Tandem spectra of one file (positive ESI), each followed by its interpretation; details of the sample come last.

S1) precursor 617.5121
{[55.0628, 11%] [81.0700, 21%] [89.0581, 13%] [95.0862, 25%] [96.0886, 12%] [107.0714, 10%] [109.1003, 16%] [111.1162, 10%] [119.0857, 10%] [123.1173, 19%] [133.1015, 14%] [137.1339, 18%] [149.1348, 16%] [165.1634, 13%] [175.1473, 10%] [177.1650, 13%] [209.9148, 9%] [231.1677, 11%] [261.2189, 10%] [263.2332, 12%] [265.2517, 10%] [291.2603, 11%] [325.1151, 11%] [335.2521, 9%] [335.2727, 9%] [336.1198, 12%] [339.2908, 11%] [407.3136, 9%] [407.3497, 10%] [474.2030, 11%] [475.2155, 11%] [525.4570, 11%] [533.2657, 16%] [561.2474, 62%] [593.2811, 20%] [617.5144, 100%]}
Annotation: Fragment formulas: 165.1634 C12H21+, 133.1015 C10H13+, 123.1173 C9H15+, 109.1003 C8H13+, 95.0862 C7H11+, 81.0700 C6H9+. Best ion formula, uncertain: C39H69O5+. Eluted at 1547 s.

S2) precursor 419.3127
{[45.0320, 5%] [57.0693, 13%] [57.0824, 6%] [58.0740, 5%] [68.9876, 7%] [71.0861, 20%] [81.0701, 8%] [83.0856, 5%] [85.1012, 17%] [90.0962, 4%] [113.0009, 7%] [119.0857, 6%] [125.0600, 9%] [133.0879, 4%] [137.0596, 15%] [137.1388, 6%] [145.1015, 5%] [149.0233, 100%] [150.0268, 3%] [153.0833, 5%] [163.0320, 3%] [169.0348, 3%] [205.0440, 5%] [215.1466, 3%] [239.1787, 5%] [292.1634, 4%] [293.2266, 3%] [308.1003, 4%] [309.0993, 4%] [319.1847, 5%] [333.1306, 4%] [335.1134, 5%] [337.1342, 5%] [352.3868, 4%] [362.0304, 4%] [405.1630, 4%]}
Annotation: Assigned ions: 149.0233 C8H5O3+, 85.1012 C6H13+, 71.0861 C5H11+. Likely formula C26H42O4 ([M+H]+, ion C26H43O4+). Class: Benzene and substituted derivatives. Confidence 0.86. Eluted at 1549 s.
Structure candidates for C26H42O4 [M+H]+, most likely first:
Diisononyl phthalate, CC(C)CCCCCCOC(=O)c1ccccc1C(=O)OCCCCCCC(C)C: 10%
Octyl decyl phthalate, CCCCCCCCCCOC(=O)c1ccccc1C(=O)OCCCCCCCC: 7%
Dinonyl phthalate, CCCCCCCCCOC(=O)c1ccccc1C(=O)OCCCCCCCCC: 3%
not listed: 80%

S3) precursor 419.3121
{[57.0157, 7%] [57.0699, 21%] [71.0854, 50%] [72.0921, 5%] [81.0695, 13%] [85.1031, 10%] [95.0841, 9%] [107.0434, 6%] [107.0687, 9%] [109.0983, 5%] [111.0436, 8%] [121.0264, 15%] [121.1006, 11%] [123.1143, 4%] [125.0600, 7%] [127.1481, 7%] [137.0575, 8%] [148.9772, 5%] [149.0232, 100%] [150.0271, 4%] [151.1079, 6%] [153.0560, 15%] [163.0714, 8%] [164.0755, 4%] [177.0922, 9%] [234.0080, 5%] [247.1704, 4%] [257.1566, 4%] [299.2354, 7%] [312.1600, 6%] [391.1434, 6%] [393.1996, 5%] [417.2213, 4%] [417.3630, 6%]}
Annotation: Peaks explained: 149.0232 C8H5O3+, 121.1006 C9H13+, 111.0436 C6H7O2+, 81.0695 C6H9+, 71.0854 C5H11+, 57.0699 C4H9+. Likely formula C26H42O4 ([M+H]+, ion C26H43O4+). Confidence 0.85. Eluted at 1549 s.
Structure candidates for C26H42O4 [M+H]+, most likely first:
Diisononyl phthalate, CC(C)CCCCCCOC(=O)c1ccccc1C(=O)OCCCCCCC(C)C: 27%
Dinonyl phthalate, CCCCCCCCCOC(=O)c1ccccc1C(=O)OCCCCCCCCC: 6%
dinonyl octa-3,5-diynedioate, CCCCCCCCCOC(=O)CC#CC#CCC(=O)OCCCCCCCCC: 3%
not listed: 64%

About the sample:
Organism or sample type: Nepenthes x ventrata
Instrument: Bruker Daltonics maXis series
Preparation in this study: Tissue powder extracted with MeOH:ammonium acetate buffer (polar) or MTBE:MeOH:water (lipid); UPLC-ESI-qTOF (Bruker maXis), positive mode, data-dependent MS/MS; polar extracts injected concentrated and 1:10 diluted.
Material: pitcher tissue
Extract: polar (methanol buffer)
Treatment: untreated (no prey)
Method: concentrated injection, positive mode
Time: 72 h
Study: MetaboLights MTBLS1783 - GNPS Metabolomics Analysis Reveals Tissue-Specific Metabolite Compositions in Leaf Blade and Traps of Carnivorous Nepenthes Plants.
Tags: GNPS Metabolomics MetaboLights
